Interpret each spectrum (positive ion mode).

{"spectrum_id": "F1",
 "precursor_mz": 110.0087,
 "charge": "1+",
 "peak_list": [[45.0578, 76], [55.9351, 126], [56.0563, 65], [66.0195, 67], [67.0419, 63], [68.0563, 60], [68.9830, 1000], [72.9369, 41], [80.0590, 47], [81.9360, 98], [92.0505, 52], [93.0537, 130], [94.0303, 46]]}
Reads as inorganic or metal-containing ion. Retention time: 32.1 min.

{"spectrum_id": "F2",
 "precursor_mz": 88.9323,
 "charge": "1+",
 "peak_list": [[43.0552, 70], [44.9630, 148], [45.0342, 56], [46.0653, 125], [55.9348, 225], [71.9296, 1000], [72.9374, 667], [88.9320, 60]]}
Reads as inorganic or metal-containing ion. Retention time: 32.4 min.

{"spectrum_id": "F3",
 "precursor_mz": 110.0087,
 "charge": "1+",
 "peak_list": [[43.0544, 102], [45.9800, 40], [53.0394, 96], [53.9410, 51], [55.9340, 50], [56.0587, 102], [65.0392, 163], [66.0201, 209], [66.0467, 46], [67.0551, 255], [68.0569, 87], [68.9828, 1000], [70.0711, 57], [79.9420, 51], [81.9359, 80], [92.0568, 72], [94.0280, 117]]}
Not annotated. Retention time: 32.9 min.

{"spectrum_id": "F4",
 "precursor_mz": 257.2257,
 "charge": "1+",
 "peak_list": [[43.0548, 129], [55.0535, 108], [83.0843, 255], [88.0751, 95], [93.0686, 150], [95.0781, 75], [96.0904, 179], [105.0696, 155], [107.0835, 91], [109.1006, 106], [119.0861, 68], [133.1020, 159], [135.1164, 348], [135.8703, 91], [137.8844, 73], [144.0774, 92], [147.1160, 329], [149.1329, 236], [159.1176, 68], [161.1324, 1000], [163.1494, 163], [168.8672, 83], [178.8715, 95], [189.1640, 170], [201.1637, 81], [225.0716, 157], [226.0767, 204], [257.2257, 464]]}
Tentative composition C19H29+. This scan alone may not settle the call. Retention time: 32.2 min.
Peaks: 43.0548 = C3H7+ | 55.0535 = C4H7+ | 83.0843 = C6H11+ | 93.0686 = C7H9+ | 105.0696 = C8H9+ | 109.1006 = C8H13+ | 119.0861 = C9H11+ | 133.1020 = C10H13+ | 135.1164 = C10H15+ | 147.1160 = C11H15+ | 149.1329 = C11H17+ | 159.1176 = C12H15+ (C7H14 lost) | 161.1324 = C12H17+ (C7H12 lost) | 189.1640 = C14H21+ (C5H8 lost) | 201.1637 = C15H21+ (C4H8 lost) | 257.2257 = C19H29+ (precursor)
Ranked candidates: Androstane-3,17-diol, CC12CCC3C(CCC4CC(O)CCC43C)C1CCC2O as [M+H-2H2O]+, p=0.12 | CC12CCCC1C1CC=C3CC(O)CCC3(C)C1CC2 as [M+H-H2O]+, p=0.06 | CC12CCCC=C1CCC1C2CCC2(C)C(O)CCC12 as [M+H-H2O]+, p=0.06 | something else, p=0.76

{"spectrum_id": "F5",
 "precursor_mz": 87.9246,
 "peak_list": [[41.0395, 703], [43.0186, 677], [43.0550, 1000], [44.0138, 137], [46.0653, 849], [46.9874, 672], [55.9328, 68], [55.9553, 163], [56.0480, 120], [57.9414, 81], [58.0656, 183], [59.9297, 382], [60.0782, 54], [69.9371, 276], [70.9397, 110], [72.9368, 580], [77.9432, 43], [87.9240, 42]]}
Neutral losses: CO to 59.9297. Retention time: 32.5 min.

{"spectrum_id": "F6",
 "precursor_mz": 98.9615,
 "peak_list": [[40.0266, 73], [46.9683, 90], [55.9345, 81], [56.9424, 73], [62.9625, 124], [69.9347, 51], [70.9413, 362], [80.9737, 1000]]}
Reads as inorganic or metal-containing ion. Retention time: 32.4 min.

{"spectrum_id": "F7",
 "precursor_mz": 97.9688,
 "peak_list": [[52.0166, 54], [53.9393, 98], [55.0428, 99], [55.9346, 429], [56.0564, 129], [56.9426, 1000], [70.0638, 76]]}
Reads as inorganic or metal-containing ion. Retention time: 32.5 min.

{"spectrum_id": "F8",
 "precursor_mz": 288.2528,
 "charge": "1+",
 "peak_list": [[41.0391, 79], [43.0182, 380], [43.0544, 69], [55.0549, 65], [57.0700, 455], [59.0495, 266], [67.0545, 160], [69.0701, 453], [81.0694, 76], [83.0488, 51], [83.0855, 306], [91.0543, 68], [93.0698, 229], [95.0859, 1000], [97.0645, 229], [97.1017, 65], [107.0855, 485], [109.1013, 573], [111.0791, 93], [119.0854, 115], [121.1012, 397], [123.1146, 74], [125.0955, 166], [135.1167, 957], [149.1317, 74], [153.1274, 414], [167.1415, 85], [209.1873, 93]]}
Ion C16H34NO3+, likely [M+NH4]+ of C16H30O3; structure open. Retention time: 32.9 min.
Peaks: 41.0391 = C3H5+ | 43.0182 = C2H3O+ | 43.0544 = C3H7+ | 55.0549 = C4H7+ | 57.0700 = C4H9+ | 59.0495 = C3H7O+ | 67.0545 = C5H7+ | 69.0701 = C5H9+ | 81.0694 = C6H9+ | 83.0488 = C5H7O+ | 83.0855 = C6H11+ | 91.0543 = C7H7+ | 93.0698 = C7H9+ | 95.0859 = C7H11+ | 97.0645 = C6H9O+ | 97.1017 = C7H13+ | 107.0855 = C8H11+ | 109.1013 = C8H13+ | 111.0791 = C7H11O+ | 119.0854 = C9H11+ | 121.1012 = C9H13+ | 125.0955 = C8H13O+ | 135.1167 = C10H15+ | 149.1317 = C11H17+ | 153.1274 = C10H17O+
Ranked candidates for C16H30O3 [M+NH4]+: 7-(2-hydroxyethoxy)-2,4,7,9-tetramethyldec-5-yn-4-ol, CC(C)CC(C)(O)C#CC(C)(CC(C)C)OCCO, p=0.18 | something else, p=0.82

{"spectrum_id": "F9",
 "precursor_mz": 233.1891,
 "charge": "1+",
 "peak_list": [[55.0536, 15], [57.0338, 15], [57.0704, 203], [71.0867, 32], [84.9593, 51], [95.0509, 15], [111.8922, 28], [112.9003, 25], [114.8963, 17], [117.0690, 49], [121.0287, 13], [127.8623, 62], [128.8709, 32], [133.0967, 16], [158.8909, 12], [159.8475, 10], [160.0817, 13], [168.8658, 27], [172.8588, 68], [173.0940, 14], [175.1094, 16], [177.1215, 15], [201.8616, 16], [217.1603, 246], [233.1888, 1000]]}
Tentative composition C16H25O+. Retention time: 32.3 min.

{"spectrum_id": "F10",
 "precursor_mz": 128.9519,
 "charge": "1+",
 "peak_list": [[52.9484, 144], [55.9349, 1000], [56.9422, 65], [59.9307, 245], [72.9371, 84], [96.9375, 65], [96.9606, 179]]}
Reads as inorganic or metal-containing ion. Retention time: 32.7 min.

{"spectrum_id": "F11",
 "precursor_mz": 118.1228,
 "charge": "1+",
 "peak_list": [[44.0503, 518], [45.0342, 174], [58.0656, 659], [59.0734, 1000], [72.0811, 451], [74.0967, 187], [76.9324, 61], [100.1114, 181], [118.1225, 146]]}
[M+H]+ of C6H15NO, probably N,N-Diethylethanolamine, CCN(CC)CCO. Likely class: Organonitrogen compounds. Retention time: 32.7 min.
Peaks: 44.0503 = C2H6N+ (C4H10O lost) | 45.0342 = C2H5O+ (C4H11N lost) | 58.0656 = C3H8N+ (C3H8O lost) | 72.0811 = C4H10N+ (C2H6O lost) | 74.0967 = C4H12N+ (C2H4O lost) | 100.1114 = C6H14N+ (H2O lost) | 118.1225 = C6H16NO+ (precursor)
Ranked candidates for C6H15NO [M+H]+: N,N-Diethylethanolamine, CCN(CC)CCO, p=0.80 | something else, p=0.20

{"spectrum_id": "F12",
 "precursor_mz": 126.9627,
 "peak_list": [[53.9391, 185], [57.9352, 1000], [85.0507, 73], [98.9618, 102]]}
Reads as inorganic or metal-containing ion. Retention time: 32.8 min.

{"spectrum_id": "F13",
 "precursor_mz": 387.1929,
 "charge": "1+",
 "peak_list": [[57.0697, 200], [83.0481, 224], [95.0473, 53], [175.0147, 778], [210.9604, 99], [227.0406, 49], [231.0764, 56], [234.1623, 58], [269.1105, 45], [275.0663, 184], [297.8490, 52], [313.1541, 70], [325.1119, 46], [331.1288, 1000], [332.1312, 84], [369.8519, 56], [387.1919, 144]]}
Tentative composition C21H27N2O5+. Retention time: 32.2 min.
Peaks: 57.0697 = C4H9+ | 83.0481 = C5H7O+ | 231.0764 = C12H11N2O3+ | 275.0663 = C13H11N2O5+ | 313.1541 = C18H21N2O3+ (C3H6O2 lost) | 331.1288 = C17H19N2O5+ (C4H8 lost) | 387.1919 = C21H27N2O5+ (precursor)

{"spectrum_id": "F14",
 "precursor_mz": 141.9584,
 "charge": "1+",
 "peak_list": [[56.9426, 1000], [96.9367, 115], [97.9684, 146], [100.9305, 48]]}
Reads as inorganic or metal-containing ion. Retention time: 32.7 min.

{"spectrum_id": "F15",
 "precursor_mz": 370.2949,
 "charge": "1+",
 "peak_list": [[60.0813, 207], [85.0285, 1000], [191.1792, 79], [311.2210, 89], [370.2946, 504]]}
Ion C21H40NO4+, likely [M]+ of C21H40NO4; structure open. Likely class: Fatty Acyls. Retention time: 32.4 min.
Peaks: 60.0813 = C3H10N+ | 85.0285 = C4H5O2+ | 191.1792 = C14H23+ | 311.2210 = C18H31O4+ (C3H9N lost) | 370.2946 = C21H40NO4+ (precursor)

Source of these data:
Organism or sample type: Homo sapiens
Acquired on: 6545 Q-TOF LC/MS
Study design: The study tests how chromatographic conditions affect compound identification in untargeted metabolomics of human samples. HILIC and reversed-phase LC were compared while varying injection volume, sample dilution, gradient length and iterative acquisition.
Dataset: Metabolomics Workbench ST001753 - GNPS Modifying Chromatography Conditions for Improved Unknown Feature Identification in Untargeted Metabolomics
